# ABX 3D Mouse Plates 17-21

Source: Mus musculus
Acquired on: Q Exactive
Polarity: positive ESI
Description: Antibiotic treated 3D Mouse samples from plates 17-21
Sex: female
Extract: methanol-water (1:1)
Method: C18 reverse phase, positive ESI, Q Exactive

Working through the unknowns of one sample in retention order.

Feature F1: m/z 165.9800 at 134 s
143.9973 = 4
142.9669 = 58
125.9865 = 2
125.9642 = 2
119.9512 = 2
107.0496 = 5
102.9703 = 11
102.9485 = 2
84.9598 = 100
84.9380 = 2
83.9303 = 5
Likely inorganic or metal-containing ion. Confidence 0.80.

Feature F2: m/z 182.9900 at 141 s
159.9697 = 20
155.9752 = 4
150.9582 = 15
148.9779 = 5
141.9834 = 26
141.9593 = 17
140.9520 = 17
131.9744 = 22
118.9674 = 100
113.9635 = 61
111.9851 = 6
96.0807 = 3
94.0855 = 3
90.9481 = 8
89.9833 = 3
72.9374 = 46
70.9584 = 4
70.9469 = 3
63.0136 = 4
Likely inorganic or metal-containing ion. Confidence 0.80.

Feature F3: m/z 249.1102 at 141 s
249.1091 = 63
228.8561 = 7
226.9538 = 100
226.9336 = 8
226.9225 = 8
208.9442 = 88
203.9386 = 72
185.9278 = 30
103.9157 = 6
Likely inorganic or metal-containing ion. Confidence 0.80.

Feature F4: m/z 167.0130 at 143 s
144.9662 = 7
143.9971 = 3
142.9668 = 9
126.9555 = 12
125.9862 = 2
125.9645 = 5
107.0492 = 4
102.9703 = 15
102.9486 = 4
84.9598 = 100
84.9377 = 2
Likely inorganic or metal-containing ion. Confidence 0.80.

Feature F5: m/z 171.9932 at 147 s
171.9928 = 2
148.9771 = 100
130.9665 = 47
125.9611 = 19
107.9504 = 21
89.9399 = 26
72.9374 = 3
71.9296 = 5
Likely inorganic or metal-containing ion. Confidence 0.80.

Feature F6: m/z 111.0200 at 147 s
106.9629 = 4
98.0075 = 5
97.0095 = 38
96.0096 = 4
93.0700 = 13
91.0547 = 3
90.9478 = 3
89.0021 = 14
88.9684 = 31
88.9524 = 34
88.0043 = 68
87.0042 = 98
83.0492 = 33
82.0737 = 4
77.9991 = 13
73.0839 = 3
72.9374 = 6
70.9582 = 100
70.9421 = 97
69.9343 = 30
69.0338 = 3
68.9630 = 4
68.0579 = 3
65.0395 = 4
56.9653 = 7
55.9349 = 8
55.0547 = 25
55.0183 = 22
Likely inorganic or metal-containing ion. This scan alone may not settle the call. Confidence 0.78.

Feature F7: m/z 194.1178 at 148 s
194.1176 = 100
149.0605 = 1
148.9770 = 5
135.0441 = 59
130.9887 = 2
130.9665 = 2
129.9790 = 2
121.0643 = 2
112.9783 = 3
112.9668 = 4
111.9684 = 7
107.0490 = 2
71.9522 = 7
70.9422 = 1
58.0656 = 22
[M]+ of C11H16NO2; best candidate, uncertain: (4-carboxyphenyl)methyl-trimethylazanium, C[N+](C)(C)Cc1ccc(C(=O)O)cc1. Confidence 0.52.
Structure candidates for C11H16NO2 [M]+, most likely first: (4-carboxyphenyl)methyl-trimethylazanium, C[N+](C)(C)Cc1ccc(C(=O)O)cc1 (0.52); other (0.48)
Annotated peaks: m/z 194.1176 C11H16NO2+ precursor; m/z 135.0441 C8H7O2+ (C3H9N lost); m/z 58.0656 C3H8N+

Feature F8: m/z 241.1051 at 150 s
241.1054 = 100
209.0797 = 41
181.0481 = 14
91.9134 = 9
Ion formula probably C10H18NaO5+.

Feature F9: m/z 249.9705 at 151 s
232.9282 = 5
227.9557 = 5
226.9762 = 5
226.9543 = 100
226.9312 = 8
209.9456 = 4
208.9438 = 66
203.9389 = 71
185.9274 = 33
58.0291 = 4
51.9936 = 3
Likely inorganic or metal-containing ion. Confidence 0.80.

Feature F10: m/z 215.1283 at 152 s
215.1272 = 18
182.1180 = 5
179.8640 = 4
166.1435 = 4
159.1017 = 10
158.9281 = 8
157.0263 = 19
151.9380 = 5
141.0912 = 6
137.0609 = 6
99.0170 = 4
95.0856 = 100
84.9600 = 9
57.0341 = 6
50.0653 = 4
Ion formula probably C11H19O4+. The call may need more than this one scan. Confidence 0.73.
Annotated peaks: m/z 215.1272 C11H19O4+ precursor; m/z 159.1017 C8H15O3+ (C3H4O lost); m/z 141.0912 C8H13O2+ (C3H6O2 lost); m/z 95.0856 C7H11+; m/z 57.0341 C3H5O+

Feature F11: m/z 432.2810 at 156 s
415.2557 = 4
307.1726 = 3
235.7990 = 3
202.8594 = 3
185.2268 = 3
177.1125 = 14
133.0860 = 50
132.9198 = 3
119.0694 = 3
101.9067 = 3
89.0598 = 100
Likely Nonaethylene glycol, OCCOCCOCCOCCOCCOCCOCCOCCOCCO (C18H38O10, [M+NH4]+). Confidence 0.86.
Structure candidates for C18H38O10 [M+NH4]+, most likely first: Nonaethylene glycol, OCCOCCOCCOCCOCCOCCOCCOCCOCCO (0.86); other (0.14)
Annotated peaks: m/z 177.1125 C8H17O4+ (piece *CCOCCOCCOCCO); m/z 133.0860 C6H13O3+ (piece *CCOCCOCCO); m/z 89.0598 C4H9O2+ (piece *CCOCCO)

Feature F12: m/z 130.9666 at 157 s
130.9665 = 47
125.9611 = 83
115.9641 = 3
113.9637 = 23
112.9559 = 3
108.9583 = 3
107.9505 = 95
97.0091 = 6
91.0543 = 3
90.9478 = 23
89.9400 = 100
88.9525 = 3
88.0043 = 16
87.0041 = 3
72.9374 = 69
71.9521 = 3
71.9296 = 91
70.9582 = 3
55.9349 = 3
Likely inorganic or metal-containing ion. Confidence 0.80.

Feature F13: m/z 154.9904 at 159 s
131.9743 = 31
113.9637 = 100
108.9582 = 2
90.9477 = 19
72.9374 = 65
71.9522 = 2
Likely inorganic or metal-containing ion. Confidence 0.80.

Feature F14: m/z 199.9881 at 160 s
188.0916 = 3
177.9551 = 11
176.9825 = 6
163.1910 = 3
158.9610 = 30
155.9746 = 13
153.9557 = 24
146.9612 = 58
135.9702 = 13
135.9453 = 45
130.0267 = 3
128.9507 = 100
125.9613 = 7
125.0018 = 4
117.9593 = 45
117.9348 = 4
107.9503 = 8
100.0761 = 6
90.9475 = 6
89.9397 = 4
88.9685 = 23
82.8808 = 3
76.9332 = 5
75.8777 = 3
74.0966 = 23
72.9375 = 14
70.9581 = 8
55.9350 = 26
Likely inorganic or metal-containing ion. Confidence 0.80.

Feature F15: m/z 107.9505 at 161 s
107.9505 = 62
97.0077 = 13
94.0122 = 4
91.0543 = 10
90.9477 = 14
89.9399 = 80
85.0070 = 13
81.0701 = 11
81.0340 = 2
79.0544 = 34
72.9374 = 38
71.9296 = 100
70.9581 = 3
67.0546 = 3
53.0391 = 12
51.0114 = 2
Likely inorganic or metal-containing ion. Confidence 0.80.

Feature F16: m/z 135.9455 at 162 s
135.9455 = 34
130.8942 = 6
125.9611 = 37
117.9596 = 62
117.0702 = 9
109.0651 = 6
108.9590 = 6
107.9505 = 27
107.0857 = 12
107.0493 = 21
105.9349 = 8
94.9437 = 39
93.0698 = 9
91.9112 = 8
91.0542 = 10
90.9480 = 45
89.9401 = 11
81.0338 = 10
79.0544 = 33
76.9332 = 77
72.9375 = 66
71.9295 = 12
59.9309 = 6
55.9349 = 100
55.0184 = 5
Likely inorganic or metal-containing ion. Confidence 0.80.

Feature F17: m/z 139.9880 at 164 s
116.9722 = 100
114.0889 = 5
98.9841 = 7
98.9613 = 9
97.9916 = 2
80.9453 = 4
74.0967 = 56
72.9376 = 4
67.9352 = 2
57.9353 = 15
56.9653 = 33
Likely inorganic or metal-containing ion. This scan alone may not settle the call. Confidence 0.78.

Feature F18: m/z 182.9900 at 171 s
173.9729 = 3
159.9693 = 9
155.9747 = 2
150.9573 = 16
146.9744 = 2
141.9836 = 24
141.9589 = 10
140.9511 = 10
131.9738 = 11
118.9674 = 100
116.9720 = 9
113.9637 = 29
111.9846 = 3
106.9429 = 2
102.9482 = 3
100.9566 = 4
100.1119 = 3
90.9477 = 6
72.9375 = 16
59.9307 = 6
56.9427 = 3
Likely inorganic or metal-containing ion. Confidence 0.80.

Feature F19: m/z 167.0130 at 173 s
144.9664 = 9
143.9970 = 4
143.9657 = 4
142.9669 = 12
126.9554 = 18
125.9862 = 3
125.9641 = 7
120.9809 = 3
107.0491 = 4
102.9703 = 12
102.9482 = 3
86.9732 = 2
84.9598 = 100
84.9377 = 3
Likely inorganic or metal-containing ion. Confidence 0.80.
